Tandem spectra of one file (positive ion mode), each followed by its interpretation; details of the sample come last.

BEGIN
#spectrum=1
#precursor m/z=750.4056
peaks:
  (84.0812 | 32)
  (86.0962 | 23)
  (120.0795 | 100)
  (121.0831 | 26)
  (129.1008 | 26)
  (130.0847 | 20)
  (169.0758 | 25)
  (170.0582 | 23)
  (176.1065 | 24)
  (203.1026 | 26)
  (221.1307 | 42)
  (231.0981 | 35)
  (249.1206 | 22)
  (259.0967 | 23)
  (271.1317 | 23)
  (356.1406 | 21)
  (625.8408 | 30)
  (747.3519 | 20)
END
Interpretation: Small ions: 86.0962 C5H12N+, 84.0812 C5H10N+. Observed at 3.0 min.

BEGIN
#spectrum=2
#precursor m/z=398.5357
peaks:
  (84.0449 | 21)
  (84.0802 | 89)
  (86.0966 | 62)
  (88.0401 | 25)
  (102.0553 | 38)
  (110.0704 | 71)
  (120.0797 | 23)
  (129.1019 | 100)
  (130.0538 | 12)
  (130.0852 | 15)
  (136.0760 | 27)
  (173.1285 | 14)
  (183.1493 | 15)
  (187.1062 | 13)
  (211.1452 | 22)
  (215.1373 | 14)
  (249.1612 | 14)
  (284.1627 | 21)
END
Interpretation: Small ions: 102.0553 C4H8NO2+, 88.0401 C3H6NO2+, 86.0966 C5H12N+, 84.0802 C5H10N+, 84.0449 C4H6NO+. Observed at 2.2 min.

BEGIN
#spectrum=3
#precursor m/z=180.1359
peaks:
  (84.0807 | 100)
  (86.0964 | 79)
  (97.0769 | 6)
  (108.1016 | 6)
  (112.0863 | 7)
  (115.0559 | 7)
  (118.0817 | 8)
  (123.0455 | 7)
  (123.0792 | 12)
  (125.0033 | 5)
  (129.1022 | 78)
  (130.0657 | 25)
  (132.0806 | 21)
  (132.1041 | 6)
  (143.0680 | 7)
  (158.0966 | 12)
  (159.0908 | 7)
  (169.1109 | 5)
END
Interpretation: Small ions: 86.0964 C5H12N+, 84.0807 C5H10N+. Observed at 1.0 min.

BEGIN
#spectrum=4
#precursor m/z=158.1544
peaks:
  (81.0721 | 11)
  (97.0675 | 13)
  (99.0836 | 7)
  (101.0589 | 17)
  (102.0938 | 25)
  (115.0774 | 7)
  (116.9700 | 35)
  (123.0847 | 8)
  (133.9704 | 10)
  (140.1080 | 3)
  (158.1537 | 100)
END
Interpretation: Best ion formula, uncertain: C9H20NO+. Some main peaks are unassigned, so the spectrum may be mixed. Observed at 9.9 min.

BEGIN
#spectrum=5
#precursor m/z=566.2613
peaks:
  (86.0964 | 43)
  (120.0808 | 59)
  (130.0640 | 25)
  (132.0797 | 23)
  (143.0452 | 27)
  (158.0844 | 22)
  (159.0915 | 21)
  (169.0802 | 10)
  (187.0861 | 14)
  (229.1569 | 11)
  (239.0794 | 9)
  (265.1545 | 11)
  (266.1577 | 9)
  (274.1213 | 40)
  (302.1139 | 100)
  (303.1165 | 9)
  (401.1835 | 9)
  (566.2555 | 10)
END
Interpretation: Best ion formula, uncertain: C29H36N5O7+. Confidence 0.63. Observed at 2.9 min.
Fragment ions: m/z 86.0964 C5H12N+; m/z 120.0808 C8H10N+; m/z 143.0452 C5H7N2O3+; m/z 158.0844 C10H10N2+•; m/z 159.0915 C10H11N2+; m/z 187.0861 C11H11N2O+; m/z 229.1569 C14H19N3+•; m/z 265.1545 C14H21N2O3+; m/z 302.1139 C15H16N3O4+; m/z 401.1835 C20H25N4O5+; m/z 566.2555 C29H36N5O7+ precursor

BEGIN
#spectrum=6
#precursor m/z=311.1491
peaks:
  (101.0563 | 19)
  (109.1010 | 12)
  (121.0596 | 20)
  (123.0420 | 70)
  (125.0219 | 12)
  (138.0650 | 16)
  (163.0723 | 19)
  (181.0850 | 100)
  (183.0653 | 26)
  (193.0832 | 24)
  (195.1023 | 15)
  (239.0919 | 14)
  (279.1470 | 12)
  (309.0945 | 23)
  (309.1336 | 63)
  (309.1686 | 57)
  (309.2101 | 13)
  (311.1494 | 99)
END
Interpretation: Small ions: 109.1010 C8H13+. Observed at 10.0 min.

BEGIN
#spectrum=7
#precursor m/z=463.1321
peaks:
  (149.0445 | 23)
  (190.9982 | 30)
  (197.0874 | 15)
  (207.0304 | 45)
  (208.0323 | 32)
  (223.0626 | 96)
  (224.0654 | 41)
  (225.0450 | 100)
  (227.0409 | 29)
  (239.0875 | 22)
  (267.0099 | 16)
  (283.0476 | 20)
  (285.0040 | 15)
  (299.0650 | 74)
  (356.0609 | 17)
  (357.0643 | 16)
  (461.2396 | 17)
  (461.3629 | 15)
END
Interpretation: Best ion formula, uncertain: C23H22F3N2O3S+. This scan alone may not settle the call. Confidence 0.84. Observed at 7.7 min.
Fragment ions: m/z 207.0304 C5H10F3O3S+; m/z 223.0626 C14H9NO2+•; m/z 227.0409 C13H5F2N2+; m/z 283.0476 C16H6F3N2+; m/z 356.0609 C19H11F3N2S+•

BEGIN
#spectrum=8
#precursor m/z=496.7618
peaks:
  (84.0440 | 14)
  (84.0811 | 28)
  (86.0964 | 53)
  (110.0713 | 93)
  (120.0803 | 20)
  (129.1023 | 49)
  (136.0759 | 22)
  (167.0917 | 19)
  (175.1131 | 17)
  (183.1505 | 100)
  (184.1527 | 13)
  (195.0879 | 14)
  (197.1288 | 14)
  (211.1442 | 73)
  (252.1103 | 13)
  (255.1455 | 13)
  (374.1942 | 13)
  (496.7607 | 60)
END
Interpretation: Small ions: 120.0803 C8H10N+, 86.0964 C5H12N+, 84.0811 C5H10N+, 84.0440 C4H6NO+. Observed at 2.4 min.

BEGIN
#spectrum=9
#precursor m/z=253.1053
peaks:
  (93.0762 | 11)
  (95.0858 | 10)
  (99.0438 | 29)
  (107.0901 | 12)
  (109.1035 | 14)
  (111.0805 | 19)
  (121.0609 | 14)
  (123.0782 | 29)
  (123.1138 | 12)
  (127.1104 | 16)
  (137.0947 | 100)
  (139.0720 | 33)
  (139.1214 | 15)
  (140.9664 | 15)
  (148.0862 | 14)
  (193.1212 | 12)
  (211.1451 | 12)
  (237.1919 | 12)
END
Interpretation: Best ion formula, uncertain: C11H18NaO5+. The call may need more than this one scan. Confidence 0.52. Observed at 9.1 min.
Fragment ions: m/z 95.0858 C7H11+; m/z 99.0438 C5H7O2+; m/z 111.0805 C7H11O+; m/z 123.0782 C6H12NaO+; m/z 137.0947 C7H14NaO+

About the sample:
Species: Eggerthella lenta
Mass spectrometer: maXis
Preparation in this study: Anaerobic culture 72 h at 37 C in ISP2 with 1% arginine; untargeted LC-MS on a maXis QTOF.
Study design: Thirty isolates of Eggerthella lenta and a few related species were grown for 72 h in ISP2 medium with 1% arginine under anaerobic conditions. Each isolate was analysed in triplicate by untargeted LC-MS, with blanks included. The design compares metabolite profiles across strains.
Strain: RC46F
Method: maXis
Setting: anaerobic, 37 C
Time: 72 h
Medium: ISP2 with 1% arginine
Title: UCSF E lenta cultures of 30 isolates
